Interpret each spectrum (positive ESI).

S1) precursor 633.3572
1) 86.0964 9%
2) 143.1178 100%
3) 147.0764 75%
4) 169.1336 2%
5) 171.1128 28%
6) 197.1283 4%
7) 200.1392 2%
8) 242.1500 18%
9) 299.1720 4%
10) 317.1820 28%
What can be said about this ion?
Ion C26H49N8O10+, likely [2M+H]+ of C13H24N4O5; structure open. Another ion of the same compound would help confirm this. RT = 1.8 min.
Annotated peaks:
m/z 86.0964 C5H12N+
m/z 143.1178 C7H15N2O+
m/z 147.0764 C5H11N2O3+
m/z 171.1128 C8H15N2O2+
m/z 242.1500 C11H20N3O3+
m/z 317.1820 C13H25N4O5+

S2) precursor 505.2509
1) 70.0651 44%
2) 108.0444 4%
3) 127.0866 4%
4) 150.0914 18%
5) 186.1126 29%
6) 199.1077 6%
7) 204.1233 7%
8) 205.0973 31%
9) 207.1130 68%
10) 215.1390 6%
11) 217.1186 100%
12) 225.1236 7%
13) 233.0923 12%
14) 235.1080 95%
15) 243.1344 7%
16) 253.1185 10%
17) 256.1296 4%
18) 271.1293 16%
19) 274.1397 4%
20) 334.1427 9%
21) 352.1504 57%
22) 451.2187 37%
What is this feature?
Losses from the precursor: 3 H2O to 451.2187. Low-mass fragments fit 150.0914 C9H12NO+, 70.0651 C4H8N+. Tentative formulas, best first: C21H37N4O10+ (97% of fragment height). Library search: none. RT = 1.8 min

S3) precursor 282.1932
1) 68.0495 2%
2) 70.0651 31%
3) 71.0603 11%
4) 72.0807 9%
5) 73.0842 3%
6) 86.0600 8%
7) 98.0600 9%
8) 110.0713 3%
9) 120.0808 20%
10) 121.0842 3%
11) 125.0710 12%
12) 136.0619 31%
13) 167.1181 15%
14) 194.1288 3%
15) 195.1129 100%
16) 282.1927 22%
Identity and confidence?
Low-mass fragments fit 167.1181 C9H15N2O+, 136.0619 C5H6N5+, 125.0710 C6H9N2O+, 120.0808 C8H10N+, 72.0807 C4H10N+, 71.0603 C3H7N2+, 70.0651 C4H8N+. Tentative formulas, best first: C13H24N5O2+ (97% of fragment height). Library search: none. RT = 1.9 min

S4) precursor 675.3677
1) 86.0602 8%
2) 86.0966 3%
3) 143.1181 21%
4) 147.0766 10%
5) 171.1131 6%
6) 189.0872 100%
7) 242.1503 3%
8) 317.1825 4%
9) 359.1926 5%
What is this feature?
Low-mass fragments fit 171.1131 C8H15N2O2+, 147.0766 C5H11N2O3+, 143.1181 C7H15N2O+, 86.0602 C4H8NO+. Formula: undetermined. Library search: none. RT = 1.9 min

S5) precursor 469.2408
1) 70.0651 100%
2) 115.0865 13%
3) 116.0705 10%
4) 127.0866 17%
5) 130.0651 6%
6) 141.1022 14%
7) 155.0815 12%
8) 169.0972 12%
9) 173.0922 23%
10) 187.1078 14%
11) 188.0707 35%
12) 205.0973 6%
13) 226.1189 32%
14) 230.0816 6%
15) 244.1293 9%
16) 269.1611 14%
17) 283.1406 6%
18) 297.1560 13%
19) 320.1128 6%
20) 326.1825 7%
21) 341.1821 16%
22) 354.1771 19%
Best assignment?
Ion C20H33N6O7+, likely [M+H]+ of C20H32N6O7; structure open. A better scan would help confirm this. RT = 1.9 min.
Annotated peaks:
m/z 70.0651 C4H8N+
m/z 115.0865 C5H11N2O+
m/z 116.0705 C5H10NO2+
m/z 127.0866 C6H11N2O+
m/z 130.0651 C9H8N+
m/z 141.1022 C7H13N2O+
m/z 155.0815 C7H11N2O2+
m/z 169.0972 C8H13N2O2+
m/z 173.0922 C7H13N2O3+
m/z 187.1078 C8H15N2O3+
m/z 188.0707 C11H10NO2+
m/z 205.0973 C11H13N2O2+
m/z 226.1189 C10H16N3O3+
m/z 230.0816 C13H12NO3+
m/z 244.1293 C10H18N3O4+
m/z 269.1611 C12H21N4O3+
m/z 283.1406 C12H19N4O4+
m/z 297.1560 C13H21N4O4+
m/z 320.1128 C16H18NO6+
m/z 326.1825 C14H24N5O4+
m/z 341.1821 C15H25N4O5+
m/z 354.1771 C15H24N5O5+

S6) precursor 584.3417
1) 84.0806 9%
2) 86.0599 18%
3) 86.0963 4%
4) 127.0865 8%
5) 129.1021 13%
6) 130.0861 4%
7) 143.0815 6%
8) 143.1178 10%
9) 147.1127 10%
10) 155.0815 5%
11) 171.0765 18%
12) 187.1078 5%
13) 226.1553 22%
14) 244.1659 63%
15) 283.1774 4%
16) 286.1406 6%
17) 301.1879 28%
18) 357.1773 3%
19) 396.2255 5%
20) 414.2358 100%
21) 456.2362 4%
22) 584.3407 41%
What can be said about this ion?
Low-mass fragments fit 171.0765 C7H11N2O3+, 147.1127 C6H15N2O2+, 143.1178 C7H15N2O+, 143.0815 C6H11N2O2+, 129.1021 C6H13N2O+, 127.0865 C6H11N2O+, 86.0599 C4H8NO+, 84.0806 C5H10N+. Formula: undetermined. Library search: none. RT = 1.9 min

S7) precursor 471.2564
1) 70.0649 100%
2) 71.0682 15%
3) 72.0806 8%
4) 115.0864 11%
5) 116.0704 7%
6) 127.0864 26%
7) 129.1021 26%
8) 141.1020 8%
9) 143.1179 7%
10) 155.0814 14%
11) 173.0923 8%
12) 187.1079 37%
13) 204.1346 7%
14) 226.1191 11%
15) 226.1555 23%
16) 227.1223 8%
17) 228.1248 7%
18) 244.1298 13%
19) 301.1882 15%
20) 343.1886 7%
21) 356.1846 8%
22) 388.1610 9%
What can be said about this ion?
Ion C20H35N6O7+, likely [M+H]+ of C20H34N6O7; structure open. Likely class: Polypeptides. RT = 1.9 min.
Annotated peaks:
m/z 70.0649 C4H8N+
m/z 72.0806 C4H10N+
m/z 115.0864 C5H11N2O+
m/z 116.0704 C5H10NO2+
m/z 127.0864 C6H11N2O+
m/z 129.1021 C6H13N2O+
m/z 141.1020 C7H13N2O+
m/z 143.1179 C7H15N2O+
m/z 155.0814 C7H11N2O2+
m/z 173.0923 C7H13N2O3+
m/z 187.1079 C8H15N2O3+
m/z 204.1346 C8H18N3O3+
m/z 226.1191 C10H16N3O3+
m/z 226.1555 C11H20N3O2+
m/z 228.1248 C12H14N5+
m/z 244.1298 C10H18N3O4+
m/z 343.1886 C17H23N6O2+

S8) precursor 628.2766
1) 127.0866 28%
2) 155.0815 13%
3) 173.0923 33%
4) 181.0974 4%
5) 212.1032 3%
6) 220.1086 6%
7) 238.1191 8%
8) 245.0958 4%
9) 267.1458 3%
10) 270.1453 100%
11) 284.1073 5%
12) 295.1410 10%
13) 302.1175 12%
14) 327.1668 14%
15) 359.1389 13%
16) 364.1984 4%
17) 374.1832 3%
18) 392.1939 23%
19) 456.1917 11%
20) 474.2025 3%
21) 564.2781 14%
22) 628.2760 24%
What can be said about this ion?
Low-mass fragments fit 173.0923 C7H13N2O3+, 155.0815 C7H11N2O2+, 127.0866 C6H11N2O+. Formula: undetermined. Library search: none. RT = 1.9 min

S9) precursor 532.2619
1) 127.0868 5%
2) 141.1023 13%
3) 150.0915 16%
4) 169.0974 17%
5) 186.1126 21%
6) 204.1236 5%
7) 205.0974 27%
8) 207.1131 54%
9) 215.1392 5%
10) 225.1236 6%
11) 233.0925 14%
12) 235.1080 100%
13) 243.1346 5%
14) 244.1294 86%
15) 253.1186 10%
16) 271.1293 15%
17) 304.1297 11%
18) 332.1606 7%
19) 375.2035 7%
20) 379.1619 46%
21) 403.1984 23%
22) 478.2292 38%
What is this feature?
Best ion formula, uncertain: C22H38N5O10+. RT = 1.9 min.
Annotated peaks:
m/z 127.0868 C6H11N2O+
m/z 141.1023 C7H13N2O+
m/z 150.0915 C9H12NO+
m/z 169.0974 C8H13N2O2+
m/z 186.1126 C9H16NO3+
m/z 205.0974 C11H13N2O2+
m/z 207.1131 C11H15N2O2+
m/z 215.1392 C10H19N2O3+
m/z 225.1236 C11H17N2O3+
m/z 233.0925 C12H13N2O3+
m/z 235.1080 C12H15N2O3+
m/z 243.1346 C11H19N2O4+
m/z 244.1294 C10H18N3O4+
m/z 253.1186 C12H17N2O4+
m/z 271.1293 C12H19N2O5+
m/z 304.1297 C17H20O5+•
m/z 375.2035 C19H27N4O4+
m/z 379.1619 C19H25NO7+•
m/z 403.1984 C20H27N4O5+
m/z 478.2292 C22H32N5O7+ (loss of 3 H2O)

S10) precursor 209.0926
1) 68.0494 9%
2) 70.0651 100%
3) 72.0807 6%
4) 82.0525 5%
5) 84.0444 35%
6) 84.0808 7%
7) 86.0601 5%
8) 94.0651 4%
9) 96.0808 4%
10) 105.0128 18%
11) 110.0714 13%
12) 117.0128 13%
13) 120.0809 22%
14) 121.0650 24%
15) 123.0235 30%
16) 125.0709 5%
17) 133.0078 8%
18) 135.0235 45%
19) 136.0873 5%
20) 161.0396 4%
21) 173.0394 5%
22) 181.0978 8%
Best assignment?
Best ion formula, uncertain: C10H13N2O3+. RT = 1.9 min.
Annotated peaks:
m/z 68.0494 C4H6N+
m/z 70.0651 C4H8N+
m/z 72.0807 C4H10N+
m/z 84.0444 C4H6NO+
m/z 84.0808 C5H10N+
m/z 86.0601 C4H8NO+
m/z 94.0651 C6H8N+
m/z 120.0809 C8H10N+ (loss of C2H3NO3)
m/z 121.0650 C8H9O+ (loss of C2H4N2O2)
m/z 125.0709 C6H9N2O+ (loss of C4H4O2)
m/z 181.0978 C9H13N2O2+ (loss of CO)

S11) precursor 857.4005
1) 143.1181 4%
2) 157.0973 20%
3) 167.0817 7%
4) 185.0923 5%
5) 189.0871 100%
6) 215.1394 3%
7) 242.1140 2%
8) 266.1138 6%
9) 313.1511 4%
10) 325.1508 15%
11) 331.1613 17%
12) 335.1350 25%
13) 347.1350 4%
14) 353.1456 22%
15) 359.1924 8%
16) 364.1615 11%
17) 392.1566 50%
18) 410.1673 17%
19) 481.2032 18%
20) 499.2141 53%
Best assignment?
Low-mass fragments fit 167.0817 C8H11N2O2+, 157.0973 C7H13N2O2+. Formula: undetermined. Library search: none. RT = 1.9 min

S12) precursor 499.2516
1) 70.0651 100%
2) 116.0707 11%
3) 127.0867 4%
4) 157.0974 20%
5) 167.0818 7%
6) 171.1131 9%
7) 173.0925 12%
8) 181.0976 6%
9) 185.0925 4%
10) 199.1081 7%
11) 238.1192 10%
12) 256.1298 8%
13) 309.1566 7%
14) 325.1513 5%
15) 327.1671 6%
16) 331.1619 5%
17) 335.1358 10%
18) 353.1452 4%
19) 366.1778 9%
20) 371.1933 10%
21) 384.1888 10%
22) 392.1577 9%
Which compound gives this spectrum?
Ion C21H35N6O8+, likely [M+H]+ of C21H34N6O8; structure open. A better scan would help confirm this. RT = 1.9 min.
Chance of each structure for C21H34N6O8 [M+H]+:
CC(NC(=O)C1CCCN1C(=O)CNC(=O)C(NC(=O)C1CCCN1C(=O)CN)C(C)O)C(=O)O (in silico): 0.13
not listed: 0.87
Annotated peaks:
m/z 70.0651 C4H8N+
m/z 116.0707 C5H10NO2+
m/z 127.0867 C6H11N2O+
m/z 157.0974 C7H13N2O2+
m/z 167.0818 C8H11N2O2+
m/z 171.1131 C8H15N2O2+
m/z 173.0925 C7H13N2O3+
m/z 181.0976 C9H13N2O2+
m/z 185.0925 C8H13N2O3+
m/z 199.1081 C9H15N2O3+
m/z 238.1192 C11H16N3O3+
m/z 256.1298 C11H18N3O4+
m/z 309.1566 C14H21N4O4+
m/z 325.1513 C14H21N4O5+
m/z 327.1671 C14H23N4O5+
m/z 331.1619 C13H23N4O6+
m/z 335.1358 C15H19N4O5+
m/z 353.1452 C15H21N4O6+
m/z 366.1778 C16H24N5O5+
m/z 371.1933 C16H27N4O6+
m/z 384.1888 C16H26N5O6+

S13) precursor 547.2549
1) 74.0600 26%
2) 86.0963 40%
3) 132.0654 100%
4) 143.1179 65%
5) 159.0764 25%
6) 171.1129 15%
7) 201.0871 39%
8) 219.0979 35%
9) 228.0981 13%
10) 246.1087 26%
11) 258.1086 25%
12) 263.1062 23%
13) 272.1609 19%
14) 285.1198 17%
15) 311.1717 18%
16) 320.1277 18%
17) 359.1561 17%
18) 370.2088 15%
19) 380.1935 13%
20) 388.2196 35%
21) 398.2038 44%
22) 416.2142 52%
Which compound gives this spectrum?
Low-mass fragments fit 171.1129 C8H15N2O2+, 159.0764 C6H11N2O3+, 143.1179 C7H15N2O+, 132.0654 C5H10NO3+, 86.0963 C5H12N+, 74.0600 C3H8NO+. Formula: undetermined. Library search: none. RT = 1.9 min

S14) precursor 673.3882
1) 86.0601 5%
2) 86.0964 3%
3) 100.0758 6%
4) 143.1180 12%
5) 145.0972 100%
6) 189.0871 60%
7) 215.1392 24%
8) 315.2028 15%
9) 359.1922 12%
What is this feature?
Best ion formula, uncertain: C29H53N8O10+. Another ion of the same compound would help confirm this. RT = 1.9 min.
Annotated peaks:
m/z 86.0601 C4H8NO+
m/z 100.0758 C5H10NO+
m/z 143.1180 C7H15N2O+
m/z 145.0972 C6H13N2O2+
m/z 189.0871 C7H13N2O4+
m/z 215.1392 C10H19N2O3+
m/z 315.2028 C14H27N4O4+

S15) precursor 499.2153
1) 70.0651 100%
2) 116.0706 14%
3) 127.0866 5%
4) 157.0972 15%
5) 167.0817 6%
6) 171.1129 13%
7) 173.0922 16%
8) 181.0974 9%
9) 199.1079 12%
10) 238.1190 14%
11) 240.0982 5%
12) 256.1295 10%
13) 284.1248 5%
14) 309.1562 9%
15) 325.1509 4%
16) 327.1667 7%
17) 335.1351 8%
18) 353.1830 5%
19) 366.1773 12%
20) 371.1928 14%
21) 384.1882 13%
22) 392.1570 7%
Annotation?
Best ion formula, uncertain: C20H31N6O9+. RT = 1.9 min.
Annotated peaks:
m/z 70.0651 C4H8N+
m/z 116.0706 C5H10NO2+
m/z 127.0866 C6H11N2O+
m/z 157.0972 C7H13N2O2+
m/z 167.0817 C8H11N2O2+
m/z 171.1129 C8H15N2O2+
m/z 173.0922 C7H13N2O3+
m/z 181.0974 C9H13N2O2+
m/z 199.1079 C9H15N2O3+
m/z 238.1190 C11H16N3O3+
m/z 240.0982 C10H14N3O4+
m/z 256.1295 C11H18N3O4+
m/z 284.1248 C12H18N3O5+
m/z 309.1562 C14H21N4O4+
m/z 325.1509 C14H21N4O5+
m/z 327.1667 C14H23N4O5+
m/z 353.1830 C16H25N4O5+
m/z 371.1928 C16H27N4O6+
m/z 384.1882 C16H26N5O6+
m/z 392.1570 C17H22N5O6+

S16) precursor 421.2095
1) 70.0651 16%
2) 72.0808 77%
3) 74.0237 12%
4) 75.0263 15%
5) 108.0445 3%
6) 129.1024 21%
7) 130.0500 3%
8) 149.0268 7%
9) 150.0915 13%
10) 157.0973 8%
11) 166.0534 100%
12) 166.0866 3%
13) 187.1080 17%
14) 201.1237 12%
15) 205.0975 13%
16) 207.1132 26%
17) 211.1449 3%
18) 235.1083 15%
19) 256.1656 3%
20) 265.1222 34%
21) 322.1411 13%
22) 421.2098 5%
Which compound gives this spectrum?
Low-mass fragments fit 157.0973 C7H13N2O2+, 150.0915 C9H12NO+, 129.1024 C6H13N2O+, 74.0237 C2H4NO2+, 72.0808 C4H10N+, 70.0651 C4H8N+. Formula: undetermined. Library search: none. RT = 1.9 min

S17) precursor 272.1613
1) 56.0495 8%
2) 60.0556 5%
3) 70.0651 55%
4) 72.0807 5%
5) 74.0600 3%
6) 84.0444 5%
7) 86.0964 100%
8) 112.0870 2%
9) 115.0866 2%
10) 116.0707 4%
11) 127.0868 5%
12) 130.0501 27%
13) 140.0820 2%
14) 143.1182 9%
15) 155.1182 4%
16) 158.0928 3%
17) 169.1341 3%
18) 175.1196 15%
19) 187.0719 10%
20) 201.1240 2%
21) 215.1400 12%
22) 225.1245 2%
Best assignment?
Best ion formula, uncertain: C12H22N3O4+. RT = 2.0 min.
Annotated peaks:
m/z 56.0495 C3H6N+
m/z 70.0651 C4H8N+
m/z 72.0807 C4H10N+
m/z 84.0444 C4H6NO+
m/z 86.0964 C5H12N+
m/z 116.0707 C5H10NO2+
m/z 127.0868 C6H11N2O+
m/z 130.0501 C5H8NO3+
m/z 143.1182 C7H15N2O+
m/z 187.0719 C7H11N2O4+ (loss of C5H11N)
m/z 215.1400 C10H19N2O3+ (loss of C2H3NO)

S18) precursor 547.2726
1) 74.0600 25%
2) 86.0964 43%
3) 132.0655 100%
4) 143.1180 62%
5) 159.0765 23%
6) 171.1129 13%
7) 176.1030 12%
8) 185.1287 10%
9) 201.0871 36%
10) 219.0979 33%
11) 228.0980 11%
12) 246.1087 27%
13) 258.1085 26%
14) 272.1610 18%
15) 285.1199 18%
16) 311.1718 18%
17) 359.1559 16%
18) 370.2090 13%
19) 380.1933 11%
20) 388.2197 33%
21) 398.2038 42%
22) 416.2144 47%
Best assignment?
Low-mass fragments fit 171.1129 C8H15N2O2+, 159.0765 C6H11N2O3+, 143.1180 C7H15N2O+, 132.0655 C5H10NO3+, 86.0964 C5H12N+, 74.0600 C3H8NO+. Tentative formulas, best first: C22H39N6O10+ (100% of fragment height). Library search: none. RT = 2.0 min

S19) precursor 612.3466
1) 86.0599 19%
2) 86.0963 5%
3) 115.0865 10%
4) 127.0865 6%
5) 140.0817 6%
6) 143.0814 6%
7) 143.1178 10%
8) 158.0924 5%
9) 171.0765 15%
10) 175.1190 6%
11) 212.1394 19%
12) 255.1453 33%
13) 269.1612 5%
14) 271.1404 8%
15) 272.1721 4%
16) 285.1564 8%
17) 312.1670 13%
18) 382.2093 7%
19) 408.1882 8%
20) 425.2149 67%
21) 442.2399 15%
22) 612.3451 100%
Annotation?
Low-mass fragments fit 171.0765 C7H11N2O3+, 158.0924 C6H12N3O2+, 143.1178 C7H15N2O+, 143.0814 C6H11N2O2+, 140.0817 C6H10N3O+, 127.0865 C6H11N2O+, 115.0865 C5H11N2O+, 86.0963 C5H12N+, 86.0599 C4H8NO+. Formula: undetermined. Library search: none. RT = 2.0 min

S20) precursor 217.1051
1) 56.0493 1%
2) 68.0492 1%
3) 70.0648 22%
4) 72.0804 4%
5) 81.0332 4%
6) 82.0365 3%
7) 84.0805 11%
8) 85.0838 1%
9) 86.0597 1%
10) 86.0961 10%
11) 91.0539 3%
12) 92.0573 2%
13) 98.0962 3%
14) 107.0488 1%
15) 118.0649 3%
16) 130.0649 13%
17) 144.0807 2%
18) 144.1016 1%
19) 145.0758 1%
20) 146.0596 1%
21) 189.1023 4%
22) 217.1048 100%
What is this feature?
Low-mass fragments fit 118.0649 C8H8N+, 98.0962 C6H12N+, 91.0539 C7H7+, 86.0961 C5H12N+, 86.0597 C4H8NO+, 84.0805 C5H10N+, 72.0804 C4H10N+, 70.0648 C4H8N+, 68.0492 C4H6N+, 56.0493 C3H6N+. Formula: undetermined. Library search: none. RT = 2.0 min

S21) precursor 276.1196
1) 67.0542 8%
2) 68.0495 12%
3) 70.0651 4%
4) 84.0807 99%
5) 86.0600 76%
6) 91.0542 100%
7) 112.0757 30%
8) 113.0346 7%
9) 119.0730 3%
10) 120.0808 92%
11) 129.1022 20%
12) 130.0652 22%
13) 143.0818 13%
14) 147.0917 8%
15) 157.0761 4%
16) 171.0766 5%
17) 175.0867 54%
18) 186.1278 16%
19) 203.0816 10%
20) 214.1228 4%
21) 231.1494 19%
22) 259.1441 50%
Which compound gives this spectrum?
Low-mass fragments fit 143.0818 C6H11N2O2+, 129.1022 C6H13N2O+, 120.0808 C8H10N+, 113.0346 C4H5N2O2+, 112.0757 C6H10NO+, 91.0542 C7H7+, 86.0600 C4H8NO+, 84.0807 C5H10N+, 68.0495 C4H6N+, 67.0542 C5H7+. Tentative formulas, best first: C10H18N3O6+ (72% of fragment height). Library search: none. RT = 2.0 min

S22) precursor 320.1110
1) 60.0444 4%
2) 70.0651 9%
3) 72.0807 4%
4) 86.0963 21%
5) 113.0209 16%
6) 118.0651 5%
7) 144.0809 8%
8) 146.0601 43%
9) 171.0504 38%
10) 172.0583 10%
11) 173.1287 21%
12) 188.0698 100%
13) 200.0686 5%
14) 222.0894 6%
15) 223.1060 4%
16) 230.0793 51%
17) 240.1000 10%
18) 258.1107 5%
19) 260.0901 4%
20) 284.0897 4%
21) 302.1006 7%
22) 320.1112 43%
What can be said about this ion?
Tentatively O=C(O)C(Cc1ccccc1)NCC(=O)C(O)C(O)CO (C14H19NO6, [M+Na]+). Likely class: Carboxylic acids and derivatives. RT = 2.0 min.
Chance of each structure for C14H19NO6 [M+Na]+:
O=C(O)C(Cc1ccccc1)NCC(=O)C(O)C(O)CO: 0.68
O=C(O)C(Cc1ccccc1)NC1OC(CO)C(O)C1O: 0.03
O=C(O)C(Cc1ccccc1)NCC1(O)OCC(O)C1O: 0.03
not listed: 0.26
Annotated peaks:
m/z 70.0651 C4H8N+
m/z 72.0807 C4H10N+
m/z 86.0963 C5H12N+
m/z 113.0209 C3H6NaO3+
m/z 118.0651 C8H8N+
m/z 144.0809 C10H10N+
m/z 146.0601 C9H8NO+
m/z 172.0583 C5H11NNaO4+
m/z 188.0698 C11H10NO2+
m/z 200.0686 C10H11NNaO2+
m/z 230.0793 C11H13NNaO3+ (loss of C3H6O3)
m/z 240.1000 C13H15NNaO2+ (loss of CH4O4)
m/z 258.1107 C13H17NNaO3+ (loss of CH2O3)
m/z 302.1006 C14H17NNaO5+ (loss of H2O)
m/z 320.1112 precursor

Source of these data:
Sample origin: Burkholderia
MS platform: Orbitrap ID-X
Sample: medium: 2S4G; method: Orbitrap ID-X LC-MS/MS; extract: butanol
Title: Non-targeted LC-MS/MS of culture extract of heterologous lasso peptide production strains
